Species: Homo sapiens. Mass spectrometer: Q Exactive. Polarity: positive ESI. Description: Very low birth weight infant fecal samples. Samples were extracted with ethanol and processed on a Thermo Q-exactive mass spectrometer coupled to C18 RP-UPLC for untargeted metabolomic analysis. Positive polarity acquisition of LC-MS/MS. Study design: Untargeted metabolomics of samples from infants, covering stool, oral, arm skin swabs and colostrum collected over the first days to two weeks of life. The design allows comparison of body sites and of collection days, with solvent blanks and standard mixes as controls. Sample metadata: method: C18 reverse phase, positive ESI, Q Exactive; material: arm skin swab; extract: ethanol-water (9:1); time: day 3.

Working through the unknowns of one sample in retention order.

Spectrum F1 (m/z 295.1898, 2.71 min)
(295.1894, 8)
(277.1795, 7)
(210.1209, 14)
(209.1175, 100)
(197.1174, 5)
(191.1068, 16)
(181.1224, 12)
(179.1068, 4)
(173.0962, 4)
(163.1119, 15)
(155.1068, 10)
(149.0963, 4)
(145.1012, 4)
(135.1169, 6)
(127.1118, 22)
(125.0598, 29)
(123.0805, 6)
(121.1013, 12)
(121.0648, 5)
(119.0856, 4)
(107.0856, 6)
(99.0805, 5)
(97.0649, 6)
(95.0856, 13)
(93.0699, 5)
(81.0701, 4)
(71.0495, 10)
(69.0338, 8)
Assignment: C17H27O4+; most likely C17H26O4 as [M+H]+. No structure assigned. (p = 0.87).
Assigned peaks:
  69.0338 = C4H5O+
  71.0495 = C4H7O+
  81.0701 = C6H9+
  93.0699 = C7H9+
  95.0856 = C7H11+
  97.0649 = C6H9O+
  99.0805 = C6H11O+
  107.0856 = C8H11+
  119.0856 = C9H11+
  121.0648 = C8H9O+
  121.1013 = C9H13+
  125.0598 = C7H9O2+
  127.1118 = C8H15O+
  135.1169 = C10H15+
  145.1012 = C11H13+
  149.0963 = C10H13O+
  155.1068 = C9H15O2+
  163.1119 = C11H15O+
  181.1224 = C11H17O2+
  191.1068 = C12H15O2+
  197.1174 = C11H17O3+ (loss of C6H10O)
  209.1175 = C12H17O3+ (loss of C5H10O)
  277.1795 = C17H25O3+ (loss of H2O)
  295.1894 = C17H27O4+ precursor

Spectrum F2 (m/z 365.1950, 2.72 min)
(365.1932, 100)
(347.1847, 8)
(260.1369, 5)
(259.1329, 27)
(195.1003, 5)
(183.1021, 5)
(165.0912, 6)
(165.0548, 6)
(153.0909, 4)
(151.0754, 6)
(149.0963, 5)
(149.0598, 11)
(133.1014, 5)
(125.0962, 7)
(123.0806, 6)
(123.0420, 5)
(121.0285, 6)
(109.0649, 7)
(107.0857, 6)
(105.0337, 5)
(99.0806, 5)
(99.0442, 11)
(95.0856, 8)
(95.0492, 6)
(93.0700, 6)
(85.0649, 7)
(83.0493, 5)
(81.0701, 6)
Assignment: Ranked ion formulas (unconfirmed): C20H29O6+, score 0.87. The first would be C20H28O6 as [M+H]+. If C20H29O6+: peaks explained: 347.1847 C20H27O5+, 259.1329 C16H19O3+, 183.1021 C10H15O3+, 165.0912 C10H13O2+, 165.0548 C9H9O3+, 153.0909 C9H13O2+, 151.0754 C9H11O2+, 149.0963 C10H13O+, 149.0598 C9H9O2+, 133.1014 C10H13+, 121.0285 C7H5O2+, 109.0649 C7H9O+, 107.0857 C8H11+, 105.0337 C7H5O+, 99.0806 C6H11O+, 99.0442 C5H7O2+, 95.0856 C7H11+, 95.0492 C6H7O+, 93.0700 C7H9+, 85.0649 C5H9O+, 83.0493 C5H7O+, 81.0701 C6H9+. Precursor loses H2O to 347.1847.

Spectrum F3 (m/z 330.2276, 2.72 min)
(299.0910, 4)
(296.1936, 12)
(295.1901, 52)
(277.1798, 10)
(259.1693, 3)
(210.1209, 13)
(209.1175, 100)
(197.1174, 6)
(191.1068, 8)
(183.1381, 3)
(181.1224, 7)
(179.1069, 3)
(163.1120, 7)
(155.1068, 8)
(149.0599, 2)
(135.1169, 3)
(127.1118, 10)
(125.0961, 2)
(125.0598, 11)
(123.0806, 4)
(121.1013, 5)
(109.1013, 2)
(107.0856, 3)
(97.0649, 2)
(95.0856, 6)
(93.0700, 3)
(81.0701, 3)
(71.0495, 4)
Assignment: C17H32NO5+; most likely C17H28O5 as [M+NH4]+. No structure assigned. Much of the strong signal is not assigned to this ion.

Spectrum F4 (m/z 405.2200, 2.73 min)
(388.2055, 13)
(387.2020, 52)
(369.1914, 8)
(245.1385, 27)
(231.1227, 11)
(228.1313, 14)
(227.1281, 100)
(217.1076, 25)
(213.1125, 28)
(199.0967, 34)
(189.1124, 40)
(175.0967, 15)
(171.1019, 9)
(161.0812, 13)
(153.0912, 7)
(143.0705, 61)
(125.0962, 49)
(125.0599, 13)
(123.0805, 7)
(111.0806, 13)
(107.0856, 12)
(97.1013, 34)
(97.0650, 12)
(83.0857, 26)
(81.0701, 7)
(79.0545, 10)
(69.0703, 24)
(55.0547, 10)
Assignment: By mass alone: 107.0856 C8H11+, 97.1013 C7H13+, 83.0857 C6H11+, 81.0701 C6H9+, 79.0545 C6H7+, 69.0703 C5H9+, 55.0547 C4H7+.

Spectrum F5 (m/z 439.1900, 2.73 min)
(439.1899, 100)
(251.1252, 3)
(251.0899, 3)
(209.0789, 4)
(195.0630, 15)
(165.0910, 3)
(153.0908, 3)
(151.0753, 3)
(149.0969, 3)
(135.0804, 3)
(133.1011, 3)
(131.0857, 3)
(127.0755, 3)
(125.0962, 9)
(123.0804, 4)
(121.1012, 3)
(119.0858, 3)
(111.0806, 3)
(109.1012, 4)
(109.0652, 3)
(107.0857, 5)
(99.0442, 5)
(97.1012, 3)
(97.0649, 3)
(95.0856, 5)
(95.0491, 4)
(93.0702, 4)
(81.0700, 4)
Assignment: By mass alone: 149.0969 C10H13O+, 133.1011 C10H13+, 131.0857 C10H11+, 121.1012 C9H13+, 119.0858 C9H11+, 109.1012 C8H13+, 107.0857 C8H11+, 97.1012 C7H13+, 95.0856 C7H11+, 93.0702 C7H9+, 81.0700 C6H9+.

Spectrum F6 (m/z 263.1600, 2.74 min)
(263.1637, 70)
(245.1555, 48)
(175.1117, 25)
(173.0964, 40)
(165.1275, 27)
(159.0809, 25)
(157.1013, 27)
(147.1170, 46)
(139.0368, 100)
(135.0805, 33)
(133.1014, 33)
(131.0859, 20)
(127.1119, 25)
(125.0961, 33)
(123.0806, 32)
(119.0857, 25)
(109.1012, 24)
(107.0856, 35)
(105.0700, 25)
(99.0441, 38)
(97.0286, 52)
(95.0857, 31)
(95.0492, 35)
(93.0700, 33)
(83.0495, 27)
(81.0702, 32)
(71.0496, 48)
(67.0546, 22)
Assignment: By mass alone: 131.0859 C10H11+, 109.1012 C8H13+, 107.0856 C8H11+, 95.0857 C7H11+, 93.0700 C7H9+, 81.0702 C6H9+, 67.0546 C5H7+.

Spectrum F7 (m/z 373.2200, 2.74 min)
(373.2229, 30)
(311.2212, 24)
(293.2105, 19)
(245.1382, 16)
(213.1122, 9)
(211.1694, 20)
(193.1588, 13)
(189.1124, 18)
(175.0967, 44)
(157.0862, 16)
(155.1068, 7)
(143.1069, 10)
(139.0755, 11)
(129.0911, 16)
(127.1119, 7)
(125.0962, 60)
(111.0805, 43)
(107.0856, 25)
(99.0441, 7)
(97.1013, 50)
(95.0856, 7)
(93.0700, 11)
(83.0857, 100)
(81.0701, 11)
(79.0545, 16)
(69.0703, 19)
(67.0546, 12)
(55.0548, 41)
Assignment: C19H33O7+; most likely C19H32O7 as [M+H]+. No structure assigned. (p = 0.70).
Assigned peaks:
  55.0548 = C4H7+
  67.0546 = C5H7+
  69.0703 = C5H9+
  79.0545 = C6H7+
  81.0701 = C6H9+
  83.0857 = C6H11+
  93.0700 = C7H9+
  95.0856 = C7H11+
  97.1013 = C7H13+
  99.0441 = C5H7O2+
  107.0856 = C8H11+
  111.0805 = C7H11O+
  127.1119 = C8H15O+
  129.0911 = C7H13O2+
  139.0755 = C8H11O2+
  143.1069 = C8H15O2+
  155.1068 = C9H15O2+
  157.0862 = C8H13O3+
  175.0967 = C8H15O4+
  189.1124 = C9H17O4+
  193.1588 = C13H21O+
  211.1694 = C13H23O2+
  213.1122 = C11H17O4+
  245.1382 = C12H21O5+
  293.2105 = C18H29O3+ (loss of CH4O4)
  311.2212 = C18H31O4+ (loss of CH2O3)
  373.2229 = C19H33O7+ precursor

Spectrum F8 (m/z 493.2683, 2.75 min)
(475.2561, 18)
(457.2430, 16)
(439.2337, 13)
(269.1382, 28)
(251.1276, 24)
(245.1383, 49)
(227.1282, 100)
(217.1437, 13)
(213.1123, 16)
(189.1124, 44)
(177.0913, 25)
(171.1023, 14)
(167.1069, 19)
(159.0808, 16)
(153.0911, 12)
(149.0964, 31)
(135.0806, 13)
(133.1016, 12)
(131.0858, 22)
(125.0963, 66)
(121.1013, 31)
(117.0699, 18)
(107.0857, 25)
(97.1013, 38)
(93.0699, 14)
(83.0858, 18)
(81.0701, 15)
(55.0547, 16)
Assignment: Ranked ion formulas (unconfirmed): C29H37N2O5+, score 0.48. Precursor loses H2O to 475.2561. By mass alone: 171.1023 C9H15O3+, 133.1016 C10H13+, 131.0858 C10H11+, 121.1013 C9H13+, 117.0699 C9H9+, 107.0857 C8H11+, 97.1013 C7H13+, 93.0699 C7H9+, 83.0858 C6H11+, 81.0701 C6H9+, 55.0547 C4H7+.
